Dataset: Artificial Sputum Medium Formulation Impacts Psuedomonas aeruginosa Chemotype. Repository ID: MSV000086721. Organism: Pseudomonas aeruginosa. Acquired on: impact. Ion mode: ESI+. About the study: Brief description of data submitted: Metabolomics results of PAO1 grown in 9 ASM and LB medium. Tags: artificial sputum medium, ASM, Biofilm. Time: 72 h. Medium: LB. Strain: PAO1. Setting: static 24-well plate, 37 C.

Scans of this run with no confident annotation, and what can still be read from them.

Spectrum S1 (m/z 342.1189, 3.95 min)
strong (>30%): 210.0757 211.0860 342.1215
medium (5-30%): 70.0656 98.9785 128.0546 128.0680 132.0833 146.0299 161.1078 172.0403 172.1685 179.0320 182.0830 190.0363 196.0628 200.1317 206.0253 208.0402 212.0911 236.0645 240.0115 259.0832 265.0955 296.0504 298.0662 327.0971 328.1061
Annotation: Losses from the precursor: C6H10O4 to 196.0628. Low-mass fragments fit 70.0656 C4H8N+.

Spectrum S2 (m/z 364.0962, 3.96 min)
strong (>30%): 98.0603 [C5H8NO+] 203.0273 [C10H7N2OS+] 221.0367 [C10H9N2O2S+] 364.0940 [precursor]
medium (5-30%): 71.0497 [C4H7O+] 86.0652 88.0763 [C4H10NO+] 116.0704 [C5H10NO2+] 120.0443 [C7H6NO+] 132.9635 137.0030 144.0647 [C6H10NO3+] 204.0325 205.0395 216.0627 222.0397 261.1237 [C14H17N2O3+] 273.0728 336.0993 [C15H18N3O4S+ (CO lost)]
weak (<5%): 70.0664 127.0883 131.0697 [C6H11O3+] 149.0854 157.9999 176.0149 [C9H6NOS+] 194.0214 [C4H8N3O4S+] 244.1635 277.1566
Annotation: Tentative composition C16H18N3O5S+.

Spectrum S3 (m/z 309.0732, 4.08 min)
strong (>30%): 146.0278 172.0414 [C7H10NO2S+] 174.0373 [C10H8NS+] 263.0807
medium (5-30%): 70.9945 [C3H3S+] 73.0130 94.0673 100.0211 [C4H6NS+] 104.0493 [C7H6N+] 114.0367 [C5H8NS+] 128.0539 144.0484 147.0265 [C9H7S+] 156.0753 158.0307 159.0361 161.0489 162.0363 [C9H8NS+] 175.0416 176.0492 206.0836 [C14H10N2+•] 208.0239 [C10H10NS2+] 208.0786 [C11H14NOS+] 211.0854 [C13H11N2O+ (CH6OS2 lost)] 221.0724 264.0829
weak (<5%): 84.0801 [C5H10N+] 126.0361 [C6H8NS+]
Annotation: Likely formula C14H16N2O2S2 ([M+H]+, ion C14H17N2O2S2+). Class: Carboxylic acids and derivatives. This scan alone may not settle the call.
Ranked candidates for C14H16N2O2S2 [M+H]+: CN1C(C(=O)O)CSC1C1CSC(c2ccccc2)=N1 0.47; something else 0.53
